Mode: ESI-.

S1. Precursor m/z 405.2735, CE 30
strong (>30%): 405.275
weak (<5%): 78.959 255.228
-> Best ion formula, uncertain: C21H42O5P-. Confidence 0.57. Retention time: 1.1 min.
Structure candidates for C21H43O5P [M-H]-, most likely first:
- 1-octadecoxyprop-1-enyl dihydrogen phosphate, CC=C(OCCCCCCCCCCCCCCCCCC)OP(=O)(O)O (0.07)
- 3-octadecoxyprop-1-enyl dihydrogen phosphate, CCCCCCCCCCCCCCCCCCOCC=COP(=O)(O)O (0.04)
- not listed (0.89)
Annotated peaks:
- 78.959: O3P-
- 405.275: precursor

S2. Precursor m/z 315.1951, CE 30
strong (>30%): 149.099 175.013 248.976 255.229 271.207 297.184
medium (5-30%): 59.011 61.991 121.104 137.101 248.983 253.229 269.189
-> Best ion formula, uncertain: C20H27O3-. Some main peaks are unassigned, so the spectrum may be mixed. Retention time: 1.1 min.

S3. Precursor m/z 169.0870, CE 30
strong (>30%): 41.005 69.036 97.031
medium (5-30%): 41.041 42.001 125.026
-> Best ion formula, uncertain: C9H13O3-. May be an in-source fragment. Confidence 0.79. The spectrum may be mixed. Retention time: 1.1 min.
Annotated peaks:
- 41.041: C3H5- loss of C6H8O3
- 69.036: C4H5O- loss of C5H8O2
- 97.031: C5H5O2- loss of C4H8O
- 125.026: C6H5O3- loss of C3H8

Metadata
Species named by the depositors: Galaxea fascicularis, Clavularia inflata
Acquired on: ABI Sciex 6600 TripleTOF
Preparation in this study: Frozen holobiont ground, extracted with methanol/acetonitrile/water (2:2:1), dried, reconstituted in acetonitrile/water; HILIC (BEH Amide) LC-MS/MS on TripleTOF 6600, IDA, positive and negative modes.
Sample: material: whole coral holobiont; method: HILIC, negative mode; time: 72 h; treatment: heat stress (33 °C)
Study: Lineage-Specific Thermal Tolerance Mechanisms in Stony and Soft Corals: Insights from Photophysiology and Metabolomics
